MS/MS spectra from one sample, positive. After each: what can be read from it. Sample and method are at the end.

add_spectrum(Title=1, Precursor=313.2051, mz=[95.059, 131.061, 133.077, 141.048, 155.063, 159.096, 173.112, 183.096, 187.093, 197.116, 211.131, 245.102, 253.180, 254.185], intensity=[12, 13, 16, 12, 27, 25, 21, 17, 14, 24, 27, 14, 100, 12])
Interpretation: No formula scored well. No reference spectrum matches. It comes off at 5.3 min.

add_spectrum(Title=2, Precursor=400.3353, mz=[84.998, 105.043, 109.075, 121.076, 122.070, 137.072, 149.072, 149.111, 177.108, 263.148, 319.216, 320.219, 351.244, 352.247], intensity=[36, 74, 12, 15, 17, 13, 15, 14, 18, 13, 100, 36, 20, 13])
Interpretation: Low-mass fragments fit 121.076 C7H9N2+. No formula scored well. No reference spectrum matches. It comes off at 5.3 min.

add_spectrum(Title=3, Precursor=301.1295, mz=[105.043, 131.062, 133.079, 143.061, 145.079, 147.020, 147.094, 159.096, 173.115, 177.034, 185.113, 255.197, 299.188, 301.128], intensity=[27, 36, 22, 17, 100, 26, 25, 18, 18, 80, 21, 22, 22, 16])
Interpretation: Low-mass fragments fit 143.061 C9H7N2+. No formula scored well. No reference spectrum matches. It comes off at 5.3 min.

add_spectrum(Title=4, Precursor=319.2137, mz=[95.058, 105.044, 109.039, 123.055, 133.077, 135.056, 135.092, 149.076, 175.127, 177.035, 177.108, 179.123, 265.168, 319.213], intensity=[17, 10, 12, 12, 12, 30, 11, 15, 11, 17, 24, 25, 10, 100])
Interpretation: Low-mass fragments fit 123.055 C6H7N2O+, 109.039 C5H5N2O+, 105.044 C6H5N2+. No formula scored well. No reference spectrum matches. It comes off at 5.4 min.

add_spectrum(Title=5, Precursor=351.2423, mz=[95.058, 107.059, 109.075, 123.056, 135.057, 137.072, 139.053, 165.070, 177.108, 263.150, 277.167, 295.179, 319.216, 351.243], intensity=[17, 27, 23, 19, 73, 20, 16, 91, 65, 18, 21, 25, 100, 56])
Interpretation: Tentative composition C23H31N2O+. This scan alone may not settle the call. It comes off at 5.4 min.

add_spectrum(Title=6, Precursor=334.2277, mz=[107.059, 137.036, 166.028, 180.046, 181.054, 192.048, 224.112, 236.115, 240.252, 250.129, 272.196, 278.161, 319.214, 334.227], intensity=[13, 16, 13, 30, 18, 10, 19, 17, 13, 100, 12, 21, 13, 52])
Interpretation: Low-mass fragments fit 107.059 C6H7N2+. No formula scored well. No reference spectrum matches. It comes off at 5.4 min.

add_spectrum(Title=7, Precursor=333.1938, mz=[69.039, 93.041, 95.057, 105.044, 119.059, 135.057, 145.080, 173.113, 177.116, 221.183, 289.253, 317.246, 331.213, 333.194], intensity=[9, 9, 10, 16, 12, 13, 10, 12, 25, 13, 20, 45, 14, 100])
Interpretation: Low-mass fragments fit 105.044 C6H5N2+. No formula scored well. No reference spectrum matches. It comes off at 5.4 min.

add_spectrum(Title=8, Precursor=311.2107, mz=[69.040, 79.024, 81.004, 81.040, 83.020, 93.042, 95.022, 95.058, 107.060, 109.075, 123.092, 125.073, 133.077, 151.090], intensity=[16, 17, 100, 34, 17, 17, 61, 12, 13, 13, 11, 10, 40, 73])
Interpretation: Low-mass fragments fit 123.092 C7H11N2+, 109.075 C6H9N2+, 107.060 C6H7N2+. No formula scored well. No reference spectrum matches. It comes off at 5.4 min.

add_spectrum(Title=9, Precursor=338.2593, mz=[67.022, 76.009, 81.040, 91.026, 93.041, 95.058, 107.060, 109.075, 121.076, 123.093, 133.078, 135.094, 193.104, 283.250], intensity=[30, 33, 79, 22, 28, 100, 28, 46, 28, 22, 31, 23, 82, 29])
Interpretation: Low-mass fragments fit 123.093 C7H11N2+, 121.076 C7H9N2+, 107.060 C6H7N2+. No formula scored well. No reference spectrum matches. It comes off at 5.5 min.

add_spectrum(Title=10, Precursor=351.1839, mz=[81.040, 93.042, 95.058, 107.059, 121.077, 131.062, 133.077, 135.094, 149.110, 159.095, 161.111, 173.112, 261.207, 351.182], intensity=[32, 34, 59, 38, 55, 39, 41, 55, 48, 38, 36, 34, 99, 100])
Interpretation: No formula scored well. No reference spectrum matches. It comes off at 5.5 min.

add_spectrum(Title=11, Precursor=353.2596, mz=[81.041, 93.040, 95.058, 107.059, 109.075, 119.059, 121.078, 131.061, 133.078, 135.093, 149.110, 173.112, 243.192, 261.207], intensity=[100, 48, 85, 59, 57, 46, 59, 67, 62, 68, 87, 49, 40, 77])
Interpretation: Low-mass fragments fit 109.075 C6H9N2+. No formula scored well. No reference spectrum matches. It comes off at 5.5 min.

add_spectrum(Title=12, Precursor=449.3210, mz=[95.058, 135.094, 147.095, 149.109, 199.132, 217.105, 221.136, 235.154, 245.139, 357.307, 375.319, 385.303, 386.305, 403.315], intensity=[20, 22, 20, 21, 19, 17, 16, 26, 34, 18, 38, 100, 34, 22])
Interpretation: Neutral losses: CH2O2 to 403.315, CH2O2 + H2O to 385.303, C2H2O3 to 375.319. No formula scored well. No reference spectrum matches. It comes off at 5.5 min.

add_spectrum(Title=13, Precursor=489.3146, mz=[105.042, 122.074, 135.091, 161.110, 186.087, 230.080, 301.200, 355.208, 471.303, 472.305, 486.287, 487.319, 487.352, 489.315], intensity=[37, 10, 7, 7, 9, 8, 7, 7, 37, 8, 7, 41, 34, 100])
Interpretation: Neutral losses: H2O to 471.303. Low-mass fragments fit 135.091 C8H11N2+. No formula scored well. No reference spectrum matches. It comes off at 5.6 min.

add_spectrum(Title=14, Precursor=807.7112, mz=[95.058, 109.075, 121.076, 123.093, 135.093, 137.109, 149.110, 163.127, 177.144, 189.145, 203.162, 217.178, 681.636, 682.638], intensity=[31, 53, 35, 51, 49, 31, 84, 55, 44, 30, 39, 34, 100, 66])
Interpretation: Low-mass fragments fit 123.093 C7H11N2+, 121.076 C7H9N2+. No formula scored well. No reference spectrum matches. It comes off at 5.6 min.

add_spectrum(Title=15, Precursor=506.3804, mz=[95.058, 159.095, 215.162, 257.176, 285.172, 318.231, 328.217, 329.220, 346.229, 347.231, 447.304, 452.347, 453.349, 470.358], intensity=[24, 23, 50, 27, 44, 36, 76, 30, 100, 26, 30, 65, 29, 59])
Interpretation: Neutral losses: 2 H2O to 470.358, 3 H2O to 452.347, C3H9N to 447.304. No formula scored well. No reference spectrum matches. It comes off at 5.6 min.

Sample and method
Study organism: Several mushrooms species
Instrument: impact HD
Extract: methanol
Setting: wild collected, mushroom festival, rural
Material: mushroom fruiting body tissue
Project: Mount Pisgah Mushrooms 2019 Samples
